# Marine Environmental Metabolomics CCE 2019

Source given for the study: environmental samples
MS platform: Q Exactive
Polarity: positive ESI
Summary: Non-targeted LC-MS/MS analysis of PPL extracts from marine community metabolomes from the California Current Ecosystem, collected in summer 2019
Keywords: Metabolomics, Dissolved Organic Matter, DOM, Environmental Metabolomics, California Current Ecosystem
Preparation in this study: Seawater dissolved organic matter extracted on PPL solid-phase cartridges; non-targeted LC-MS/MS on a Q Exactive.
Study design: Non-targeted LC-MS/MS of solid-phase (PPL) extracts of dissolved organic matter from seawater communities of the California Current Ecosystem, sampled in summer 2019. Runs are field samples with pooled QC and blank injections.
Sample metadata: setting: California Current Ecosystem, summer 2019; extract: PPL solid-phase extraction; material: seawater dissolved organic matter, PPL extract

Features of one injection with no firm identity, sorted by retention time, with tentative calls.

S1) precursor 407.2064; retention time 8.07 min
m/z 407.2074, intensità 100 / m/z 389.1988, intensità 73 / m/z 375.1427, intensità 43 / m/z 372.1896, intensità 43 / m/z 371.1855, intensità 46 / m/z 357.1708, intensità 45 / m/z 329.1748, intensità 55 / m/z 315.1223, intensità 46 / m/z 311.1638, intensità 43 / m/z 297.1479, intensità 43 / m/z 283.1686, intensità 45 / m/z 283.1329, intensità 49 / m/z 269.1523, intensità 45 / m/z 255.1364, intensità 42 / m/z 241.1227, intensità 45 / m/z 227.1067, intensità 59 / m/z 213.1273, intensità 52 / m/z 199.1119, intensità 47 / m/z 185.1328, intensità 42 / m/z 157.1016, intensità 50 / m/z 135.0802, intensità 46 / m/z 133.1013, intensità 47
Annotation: Likely formula C22H30O7 ([M+H]+, ion C22H31O7+).
Peak assignments: 407.2074: precursor; 371.1855: C22H27O5+ (loss of 2 H2O); 357.1708: C21H25O5+ (loss of CH6O2); 329.1748: C20H25O4+ (loss of C2H6O3); 311.1638: C20H23O3+ (loss of C2H8O4); 241.1227: C16H17O2+ (loss of C6H14O5); 227.1067: C15H15O2+ (loss of C7H16O5); 213.1273: C15H17O+ (loss of C7H14O6); 199.1119: C14H15O+; 185.1328: C14H17+; 157.1016: C12H13+; 135.0802: C9H11O+; 133.1013: C10H13+

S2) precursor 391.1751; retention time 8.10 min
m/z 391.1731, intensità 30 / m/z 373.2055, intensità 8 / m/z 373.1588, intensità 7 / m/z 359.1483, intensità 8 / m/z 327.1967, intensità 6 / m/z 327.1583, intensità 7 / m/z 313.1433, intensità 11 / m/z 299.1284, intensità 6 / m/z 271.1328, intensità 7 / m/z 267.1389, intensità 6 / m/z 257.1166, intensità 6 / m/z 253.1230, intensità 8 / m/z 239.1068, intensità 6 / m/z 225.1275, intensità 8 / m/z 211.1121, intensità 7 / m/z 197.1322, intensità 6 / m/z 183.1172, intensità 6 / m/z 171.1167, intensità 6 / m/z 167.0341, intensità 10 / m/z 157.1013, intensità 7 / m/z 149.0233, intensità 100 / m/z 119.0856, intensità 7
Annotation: Likely formula C21H26O7 ([M+H]+, ion C21H27O7+).
Peak assignments: 391.1731: precursor; 313.1433: C19H21O4+ (loss of C2H6O3); 299.1284: C18H19O4+ (loss of C3H8O3); 271.1328: C17H19O3+ (loss of C4H8O4); 267.1389: C18H19O2+ (loss of C3H8O5); 253.1230: C17H17O2+ (loss of C4H10O5); 239.1068: C16H15O2+ (loss of C5H12O5); 225.1275: C16H17O+ (loss of C5H10O6); 211.1121: C15H15O+ (loss of C6H12O6); 197.1322: C15H17+ (loss of C6H10O7); 183.1172: C14H15+; 171.1167: C13H15+; 167.0341: C8H7O4+; 157.1013: C12H13+; 149.0233: C8H5O3+; 119.0856: C9H11+

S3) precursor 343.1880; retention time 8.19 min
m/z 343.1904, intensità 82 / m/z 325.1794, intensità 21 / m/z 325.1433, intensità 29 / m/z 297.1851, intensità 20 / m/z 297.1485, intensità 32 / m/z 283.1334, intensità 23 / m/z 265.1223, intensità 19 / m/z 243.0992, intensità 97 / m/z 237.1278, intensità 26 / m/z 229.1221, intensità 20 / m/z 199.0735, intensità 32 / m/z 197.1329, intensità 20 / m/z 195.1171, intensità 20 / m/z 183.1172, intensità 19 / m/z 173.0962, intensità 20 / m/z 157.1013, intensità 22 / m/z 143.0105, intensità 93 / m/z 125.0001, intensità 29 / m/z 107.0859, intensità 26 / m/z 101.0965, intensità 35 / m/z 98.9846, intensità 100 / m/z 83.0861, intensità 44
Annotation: Tentatively bis(2-butoxyethyl) 2-hydroxyethyl phosphate, CCCCOCCOP(=O)(OCCO)OCCOCCCC or a related isomer (C14H31O7P, [M+H]+).
Chance of each structure for C14H31O7P [M+H]+: bis(2-butoxyethyl) 2-hydroxyethyl phosphate, CCCCOCCOP(=O)(OCCO)OCCOCCCC (23%); something else (77%)
Peak assignments: 343.1904: precursor; 243.0992: C8H20O6P+ (loss of C6H12O); 199.0735: C6H16O5P+ (loss of C8H16O2); 183.1172: C14H15+ (loss of H17O7P); 173.0962: C12H13O+ (loss of C2H19O6P); 157.1013: C12H13+ (loss of C2H19O7P); 143.0105: C2H8O5P+; 125.0001: C2H6O4P+; 107.0859: C8H11+; 101.0965: C6H13O+; 98.9846: H4O4P+; 83.0861: C6H11+

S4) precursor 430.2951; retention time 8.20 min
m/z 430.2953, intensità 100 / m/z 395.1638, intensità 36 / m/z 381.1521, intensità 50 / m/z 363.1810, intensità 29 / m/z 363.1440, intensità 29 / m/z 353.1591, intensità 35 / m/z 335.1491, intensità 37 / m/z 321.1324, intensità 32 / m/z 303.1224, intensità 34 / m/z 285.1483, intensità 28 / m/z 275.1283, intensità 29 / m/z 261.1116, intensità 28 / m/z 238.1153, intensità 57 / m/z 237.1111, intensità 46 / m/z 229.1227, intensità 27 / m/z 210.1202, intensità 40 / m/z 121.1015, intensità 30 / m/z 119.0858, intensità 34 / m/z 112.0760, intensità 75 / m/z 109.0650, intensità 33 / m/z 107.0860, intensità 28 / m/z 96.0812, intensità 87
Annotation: Tentative composition C26H40NO4+.
Peak assignments: 430.2953: precursor; 285.1483: C18H21O3+ (loss of C8H19NO); 275.1283: C16H19O4+ (loss of C10H21N); 229.1227: C15H17O2+; 121.1015: C9H13+; 119.0858: C9H11+; 112.0760: C6H10NO+; 109.0650: C7H9O+; 107.0860: C8H11+; 96.0812: C6H10N+

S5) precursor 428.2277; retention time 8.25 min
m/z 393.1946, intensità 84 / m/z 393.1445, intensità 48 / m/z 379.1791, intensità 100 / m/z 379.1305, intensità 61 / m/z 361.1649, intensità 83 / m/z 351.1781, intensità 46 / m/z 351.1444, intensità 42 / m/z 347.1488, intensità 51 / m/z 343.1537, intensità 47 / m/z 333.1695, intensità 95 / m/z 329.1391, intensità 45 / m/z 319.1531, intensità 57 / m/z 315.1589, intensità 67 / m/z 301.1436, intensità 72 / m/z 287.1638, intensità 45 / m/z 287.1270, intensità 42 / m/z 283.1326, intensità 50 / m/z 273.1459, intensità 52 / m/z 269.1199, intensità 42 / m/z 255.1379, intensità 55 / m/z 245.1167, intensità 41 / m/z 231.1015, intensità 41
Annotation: Likely formula C21H30O8 ([M+NH4]+, ion C21H34NO8+).

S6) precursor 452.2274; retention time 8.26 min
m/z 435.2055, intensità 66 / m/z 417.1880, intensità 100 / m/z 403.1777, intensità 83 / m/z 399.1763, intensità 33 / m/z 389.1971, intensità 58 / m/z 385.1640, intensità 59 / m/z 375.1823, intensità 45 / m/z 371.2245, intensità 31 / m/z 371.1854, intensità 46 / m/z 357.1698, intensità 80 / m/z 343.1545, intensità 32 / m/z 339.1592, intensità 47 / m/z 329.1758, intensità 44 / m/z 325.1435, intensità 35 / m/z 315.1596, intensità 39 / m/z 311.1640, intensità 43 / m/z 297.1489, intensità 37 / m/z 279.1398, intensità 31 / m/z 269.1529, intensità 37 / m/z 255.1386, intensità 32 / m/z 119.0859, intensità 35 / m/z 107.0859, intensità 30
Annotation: Likely formula C23H30O8 ([M+NH4]+, ion C23H34NO8+).
Peak assignments: 389.1971: C22H29O6+ (loss of CH5NO2); 375.1823: C21H27O6+ (loss of C2H7NO2); 371.1854: C22H27O5+ (loss of CH7NO3); 357.1698: C21H25O5+ (loss of C2H9NO3); 343.1545: C20H23O5+ (loss of C3H11NO3); 339.1592: C21H23O4+ (loss of C2H11NO4); 329.1758: C20H25O4+ (loss of C3H9NO4); 325.1435: C20H21O4+ (loss of C3H13NO4); 315.1596: C19H23O4+ (loss of C4H11NO4); 311.1640: C20H23O3+ (loss of C3H11NO5); 255.1386: C17H19O2+ (loss of C6H15NO6); 119.0859: C9H11+; 107.0859: C8H11+

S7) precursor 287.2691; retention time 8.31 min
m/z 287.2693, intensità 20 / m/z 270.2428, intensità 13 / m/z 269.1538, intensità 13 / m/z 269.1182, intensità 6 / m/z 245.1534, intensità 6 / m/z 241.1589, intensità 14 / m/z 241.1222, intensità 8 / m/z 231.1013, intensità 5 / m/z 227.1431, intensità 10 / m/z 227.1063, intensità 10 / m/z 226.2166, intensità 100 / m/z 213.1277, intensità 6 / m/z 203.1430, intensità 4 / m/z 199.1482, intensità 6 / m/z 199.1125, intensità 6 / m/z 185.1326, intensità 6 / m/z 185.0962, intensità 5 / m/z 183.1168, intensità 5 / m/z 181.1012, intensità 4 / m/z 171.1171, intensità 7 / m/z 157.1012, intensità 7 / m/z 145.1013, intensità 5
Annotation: Tentative composition C16H35N2O2+. The call may need more than this one scan.
Chance of each structure for C16H34N2O2 [M+H]+: N-[2-(2-hydroxyethylamino)ethyl]dodecanamide, CCCCCCCCCCCC(=O)NCCNCCO (25%); something else (75%)
Peak assignments: 287.2693: precursor; 270.2428: C16H32NO2+ (loss of NH3); 226.2166: C14H28NO+ (loss of C2H7NO); 145.1013: C11H13+ (loss of C5H22N2O2)

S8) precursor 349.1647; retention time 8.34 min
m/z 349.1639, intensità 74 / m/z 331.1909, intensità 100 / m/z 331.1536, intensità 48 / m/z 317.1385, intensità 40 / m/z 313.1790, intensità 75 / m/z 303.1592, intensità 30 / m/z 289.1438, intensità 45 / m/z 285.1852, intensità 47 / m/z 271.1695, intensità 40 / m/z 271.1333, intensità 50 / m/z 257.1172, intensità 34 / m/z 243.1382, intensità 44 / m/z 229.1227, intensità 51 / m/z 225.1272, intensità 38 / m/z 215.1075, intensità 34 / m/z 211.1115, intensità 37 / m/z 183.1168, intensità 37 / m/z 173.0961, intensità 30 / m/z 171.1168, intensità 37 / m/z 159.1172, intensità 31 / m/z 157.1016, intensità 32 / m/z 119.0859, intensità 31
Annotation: Composition C19H25O6+; not identified further.
Peak assignments: 349.1639: precursor; 317.1385: C18H21O5+ (loss of CH4O); 303.1592: C18H23O4+ (loss of CH2O2); 289.1438: C17H21O4+ (loss of C2H4O2); 271.1695: C18H23O2+ (loss of CH2O4); 271.1333: C17H19O3+ (loss of C2H6O3); 257.1172: C16H17O3+ (loss of C3H8O3); 243.1382: C16H19O2+ (loss of C3H6O4); 229.1227: C15H17O2+ (loss of C4H8O4); 225.1272: C16H17O+ (loss of C3H8O5); 215.1075: C14H15O2+ (loss of C5H10O4); 211.1115: C15H15O+ (loss of C4H10O5); 183.1168: C14H15+ (loss of C5H10O6); 173.0961: C12H13O+ (loss of C7H12O5); 171.1168: C13H15+ (loss of C6H10O6); 159.1172: C12H15+ (loss of C7H10O6); 157.1016: C12H13+ (loss of C7H12O6); 119.0859: C9H11+
